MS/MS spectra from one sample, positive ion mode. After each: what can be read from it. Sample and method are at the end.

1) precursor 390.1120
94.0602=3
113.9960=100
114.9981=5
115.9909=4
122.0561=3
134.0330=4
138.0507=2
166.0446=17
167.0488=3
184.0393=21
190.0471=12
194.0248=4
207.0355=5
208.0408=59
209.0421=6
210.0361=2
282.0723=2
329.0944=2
Composition C18H20N3O5S+; not identified further. Likely class: Lactams. It comes off at 2.2 min.
Assigned peaks: m/z 208.0408 C10H10NO2S+ loss of C8H10N2O3 | m/z 190.0471 C10H8NO3+ | m/z 166.0446 C3H8N3O5+

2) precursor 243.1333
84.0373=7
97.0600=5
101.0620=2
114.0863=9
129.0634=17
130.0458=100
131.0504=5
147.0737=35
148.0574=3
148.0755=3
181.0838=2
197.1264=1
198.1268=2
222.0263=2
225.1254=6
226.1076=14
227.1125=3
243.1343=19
Ion C11H19N2O4+, likely [M+H]+ of C11H18N2O4; structure open. Some main peaks are unassigned, so the spectrum may be mixed. It comes off at 2.3 min.

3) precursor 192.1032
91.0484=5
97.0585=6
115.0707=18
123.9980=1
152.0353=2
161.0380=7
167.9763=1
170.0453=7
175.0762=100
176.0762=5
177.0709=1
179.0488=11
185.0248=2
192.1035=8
Ion formula probably C8H18NO2S+. It comes off at 2.2 min.
Assigned peaks: m/z 192.1035 C8H18NO2S+ (precursor) | m/z 175.0762 C8H15O2S+ loss of NH3

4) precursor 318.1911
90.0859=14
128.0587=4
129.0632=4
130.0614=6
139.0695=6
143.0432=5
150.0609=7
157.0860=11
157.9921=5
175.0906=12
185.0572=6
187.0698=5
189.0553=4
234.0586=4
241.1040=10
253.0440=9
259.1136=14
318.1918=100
Ion formula probably C15H28NO6+. A better scan would help confirm this. It comes off at 2.3 min.

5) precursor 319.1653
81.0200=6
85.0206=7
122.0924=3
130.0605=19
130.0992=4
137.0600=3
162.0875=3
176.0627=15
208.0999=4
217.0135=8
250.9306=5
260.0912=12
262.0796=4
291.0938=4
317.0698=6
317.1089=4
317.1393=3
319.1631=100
Tentatively C[N+](C)(C)CC(CC(=O)[O-])OC(=O)Cc1c[nH]c2ccccc12 (C17H22N2O4, [M+H]+). A better scan would help confirm this. It comes off at 2.5 min.
Structure candidates for C17H22N2O4 [M+H]+, most likely first: C[N+](C)(C)CC(CC(=O)[O-])OC(=O)Cc1c[nH]c2ccccc12, p=58% | something else, p=42%
Assigned peaks: m/z 319.1631 C17H23N2O4+ (precursor) | m/z 260.0912 C14H14NO4+ loss of C3H9N | m/z 137.0600 C8H9O2+ loss of C9H14N2O2

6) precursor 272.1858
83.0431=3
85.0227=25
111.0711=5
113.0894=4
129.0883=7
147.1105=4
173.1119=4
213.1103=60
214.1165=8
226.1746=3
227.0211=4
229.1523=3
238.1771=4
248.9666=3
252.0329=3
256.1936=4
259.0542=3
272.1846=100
Ion formula probably C14H26NO4+. A better scan would help confirm this. It comes off at 2.7 min.
Assigned peaks: m/z 272.1846 C14H26NO4+ (precursor) | m/z 213.1103 C11H17O4+ loss of C3H9N

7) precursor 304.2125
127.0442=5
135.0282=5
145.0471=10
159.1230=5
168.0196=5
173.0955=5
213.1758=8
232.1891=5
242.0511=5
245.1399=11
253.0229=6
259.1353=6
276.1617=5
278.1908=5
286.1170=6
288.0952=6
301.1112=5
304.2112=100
Ion formula probably C15H30NO5+. A better scan would help confirm this. It comes off at 2.7 min.

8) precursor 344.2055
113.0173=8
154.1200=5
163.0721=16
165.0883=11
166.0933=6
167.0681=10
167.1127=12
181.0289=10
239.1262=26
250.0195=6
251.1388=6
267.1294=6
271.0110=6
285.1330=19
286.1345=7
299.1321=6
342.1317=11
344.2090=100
Composition C17H30NO6+; not identified further. A better scan would help confirm this. It comes off at 2.6 min.

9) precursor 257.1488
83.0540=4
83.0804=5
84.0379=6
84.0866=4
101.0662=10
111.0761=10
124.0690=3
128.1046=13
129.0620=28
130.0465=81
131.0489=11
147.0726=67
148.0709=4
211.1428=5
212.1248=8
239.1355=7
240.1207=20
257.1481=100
Ion C12H21N2O4+, likely [M+H]+ of C12H20N2O4; structure open. Some main peaks are unassigned, so the spectrum may be mixed. It comes off at 2.5 min.

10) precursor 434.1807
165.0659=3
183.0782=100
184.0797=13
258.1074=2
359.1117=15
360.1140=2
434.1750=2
Unassigned. It comes off at 2.4 min.

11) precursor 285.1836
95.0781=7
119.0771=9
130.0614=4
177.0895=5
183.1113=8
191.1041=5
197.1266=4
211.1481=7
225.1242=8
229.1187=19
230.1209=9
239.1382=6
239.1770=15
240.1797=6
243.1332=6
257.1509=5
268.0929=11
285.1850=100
Ion formula probably C19H25O2+. A better scan would help confirm this. It comes off at 2.6 min.

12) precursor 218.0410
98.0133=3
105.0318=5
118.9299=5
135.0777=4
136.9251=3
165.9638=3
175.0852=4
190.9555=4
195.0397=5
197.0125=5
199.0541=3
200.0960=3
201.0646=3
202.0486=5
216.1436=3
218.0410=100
Ion formula probably C9H9NNaO4+. This ion alone may not settle the call. It comes off at 2.3 min.

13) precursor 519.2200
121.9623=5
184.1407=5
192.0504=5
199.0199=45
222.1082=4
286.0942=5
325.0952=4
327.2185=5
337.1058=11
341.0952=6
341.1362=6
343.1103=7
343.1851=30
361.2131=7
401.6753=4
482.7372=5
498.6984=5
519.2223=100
Ion formula probably C25H36NaO10+. It comes off at 2.6 min.
Assigned peaks: m/z 519.2223 C25H36NaO10+ (precursor) | m/z 361.2131 C23H30NaO2+ loss of C2H6O8 | m/z 343.1851 C19H28NaO4+ loss of C6H8O6 | m/z 343.1103 C17H20NaO6+ loss of C8H16O4 | m/z 341.1362 C18H22NaO5+ loss of C7H14O5 | m/z 341.0952 C17H18NaO6+ loss of C8H18O4 | m/z 337.1058 C11H22NaO10+ loss of C14H14 | m/z 327.2185 C18H31O5+ loss of C7H5NaO5 | m/z 199.0199 C6H8NaO6+

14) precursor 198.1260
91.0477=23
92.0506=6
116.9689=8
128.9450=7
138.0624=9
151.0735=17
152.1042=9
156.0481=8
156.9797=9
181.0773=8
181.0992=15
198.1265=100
Composition C14H16N+; not identified further. A better scan would help confirm this. It comes off at 2.6 min.

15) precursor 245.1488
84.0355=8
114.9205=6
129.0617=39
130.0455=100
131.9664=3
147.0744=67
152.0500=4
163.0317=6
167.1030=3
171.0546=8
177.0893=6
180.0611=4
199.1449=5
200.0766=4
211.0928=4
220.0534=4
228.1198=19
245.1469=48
Composition C11H21N2O4+; not identified further. It comes off at 2.4 min.

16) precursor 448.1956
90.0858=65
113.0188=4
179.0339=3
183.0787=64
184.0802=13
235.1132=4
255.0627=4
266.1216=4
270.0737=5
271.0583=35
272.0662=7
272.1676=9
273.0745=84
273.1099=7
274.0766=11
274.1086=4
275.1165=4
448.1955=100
Ion formula probably C23H30NO8+. It comes off at 2.7 min.
Assigned peaks: m/z 448.1955 C23H30NO8+ (precursor) | m/z 274.1086 C15H16NO4+ loss of C8H14O4 | m/z 273.1099 C16H17O4+ loss of C7H13NO4 | m/z 273.0745 C15H13O5+ loss of C8H17NO3 | m/z 271.0583 C15H11O5+ loss of C8H19NO3 | m/z 270.0737 C15H12NO4+ loss of C8H18O4 | m/z 266.1216 C10H20NO7+ loss of C13H10O | m/z 255.0627 C15H11O4+ loss of C8H19NO4 | m/z 235.1132 C17H15O+ | m/z 183.0787 C13H11O+

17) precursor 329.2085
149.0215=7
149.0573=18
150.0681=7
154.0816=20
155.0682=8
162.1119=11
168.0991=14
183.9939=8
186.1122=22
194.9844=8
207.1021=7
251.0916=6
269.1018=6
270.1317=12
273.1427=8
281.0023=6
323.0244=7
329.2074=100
Ion formula probably C16H29N2O5+. A better scan would help confirm this. It comes off at 2.3 min.

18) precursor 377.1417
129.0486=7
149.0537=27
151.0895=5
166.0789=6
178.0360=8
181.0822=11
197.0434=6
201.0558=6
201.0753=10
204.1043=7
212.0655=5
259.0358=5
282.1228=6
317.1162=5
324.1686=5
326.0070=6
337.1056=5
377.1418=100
Tentatively Riboflavin, Cc1cc2nc3c(=O)[nH]c(=O)nc-3n(CC(O)C(O)C(O)CO)c2cc1C (C17H20N4O6, [M+H]+). A better scan would help confirm this. It comes off at 2.3 min.
Structure candidates for C17H20N4O6 [M+H]+, most likely first: Riboflavin, Cc1cc2nc3c(=O)[nH]c(=O)nc-3n(CC(O)C(O)C(O)CO)c2cc1C, p=50% | Cc1ccc2c(nc3c(=O)[nH]c(=O)nc-3n2CC(O)C(O)C(O)CO)c1C, p=3% | something else, p=47%
Assigned peaks: m/z 377.1418 C17H21N4O6+ (precursor) | m/z 282.1228 C16H16N3O2+ loss of CH5NO4 | m/z 259.0358 C12H7N2O5+ loss of C5H14N2O | m/z 212.0655 C8H10N3O4+ loss of C9H11NO2 | m/z 181.0822 C5H13N2O5+ loss of C12H8N2O | m/z 149.0537 C4H9N2O4+

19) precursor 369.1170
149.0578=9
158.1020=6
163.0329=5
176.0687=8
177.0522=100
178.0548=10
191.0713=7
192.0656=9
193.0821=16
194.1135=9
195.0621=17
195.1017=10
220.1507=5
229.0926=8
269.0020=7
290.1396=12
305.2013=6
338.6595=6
Ion C17H21O9+, likely [M+H]+ of C17H20O9; structure open. It comes off at 2.5 min.
Structure candidates for C17H20O9 [M+H]+, most likely first: 3-O-Feruloylquinic acid, COc1cc(C=CC(=O)OC2CC(O)(C(=O)O)CC(O)C2O)ccc1O, p=7% | COc1cc(C=CC(=O)OC2CC(O)(OC=O)CC(O)C2O)ccc1O, p=5% | something else, p=88%
Assigned peaks: m/z 195.1017 C11H15O3+ loss of C6H6O6 | m/z 191.0713 C11H11O3+ loss of C6H10O6 | m/z 177.0522 C10H9O3+ loss of C7H12O6 | m/z 149.0578 C9H9O2+

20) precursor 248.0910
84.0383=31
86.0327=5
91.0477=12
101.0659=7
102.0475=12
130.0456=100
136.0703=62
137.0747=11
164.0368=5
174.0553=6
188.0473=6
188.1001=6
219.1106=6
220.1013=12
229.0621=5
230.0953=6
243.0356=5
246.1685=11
Ion formula probably C13H14NO4+. Some main peaks are unassigned, so the spectrum may be mixed. It comes off at 2.2 min.

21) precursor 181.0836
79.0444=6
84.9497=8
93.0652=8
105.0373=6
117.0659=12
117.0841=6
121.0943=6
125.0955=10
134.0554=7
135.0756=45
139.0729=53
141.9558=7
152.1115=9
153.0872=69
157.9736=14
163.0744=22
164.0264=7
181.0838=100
Neutral losses: CO to 153.0872, C2H2O to 139.0729, CH2O2 + H2O to 117.0659. It comes off at 2.7 min.

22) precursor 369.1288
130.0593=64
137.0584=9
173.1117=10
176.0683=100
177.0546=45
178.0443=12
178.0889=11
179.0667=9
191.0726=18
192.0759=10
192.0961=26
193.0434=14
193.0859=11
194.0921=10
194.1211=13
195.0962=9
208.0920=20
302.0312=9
Ion formula probably C16H21N2O8+. A better scan would help confirm this. It comes off at 2.5 min.
Structure candidates for C16H17NO8 [M+NH4]+, most likely first: Indolylacetylglucuronide, O=C(Cc1c[nH]c2ccccc12)OC1OC(C(=O)O)C(O)C(O)C1O, p=14% | O=C(O)Cc1cn(C2OC(C(=O)O)C(O)C(O)C2O)c2ccccc12 (in silico), p=4% | something else, p=82%
Assigned peaks: m/z 195.0962 C6H15N2O5+ loss of C10H6O3 | m/z 193.0859 C11H13O3+ loss of C5H8N2O5 | m/z 193.0434 C5H9N2O6+ loss of C11H12O2 | m/z 179.0667 C5H11N2O5+ loss of C11H10O3 | m/z 177.0546 C10H9O3+ loss of C6H12N2O5 | m/z 176.0683 C10H10NO2+ loss of C6H11NO6 | m/z 137.0584 C8H9O2+

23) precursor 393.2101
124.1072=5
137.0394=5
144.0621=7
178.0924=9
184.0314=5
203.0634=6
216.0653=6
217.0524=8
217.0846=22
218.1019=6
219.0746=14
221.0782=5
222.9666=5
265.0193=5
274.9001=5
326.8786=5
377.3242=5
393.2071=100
Composition C16H34NaO9+; not identified further. This ion alone may not settle the call. It comes off at 2.4 min.

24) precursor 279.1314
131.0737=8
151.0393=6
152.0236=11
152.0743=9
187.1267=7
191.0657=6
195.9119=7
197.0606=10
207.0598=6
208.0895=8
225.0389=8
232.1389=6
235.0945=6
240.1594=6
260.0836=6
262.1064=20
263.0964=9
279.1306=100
Ion formula probably C12H20N2NaO4+. This ion alone may not settle the call. It comes off at 2.6 min.

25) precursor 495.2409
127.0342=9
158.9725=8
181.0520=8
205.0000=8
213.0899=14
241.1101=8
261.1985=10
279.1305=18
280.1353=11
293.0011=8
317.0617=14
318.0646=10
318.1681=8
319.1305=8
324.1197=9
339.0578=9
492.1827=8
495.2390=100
Ion formula probably C22H39O12+. A better scan would help confirm this. It comes off at 2.5 min.

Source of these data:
Organism: Homo sapiens
Acquired on: maXis
Study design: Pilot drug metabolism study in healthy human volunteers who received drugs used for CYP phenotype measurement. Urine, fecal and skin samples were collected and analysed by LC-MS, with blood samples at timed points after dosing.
Clinical group: healthy
Material: urine
Data set: DrugMetabolism
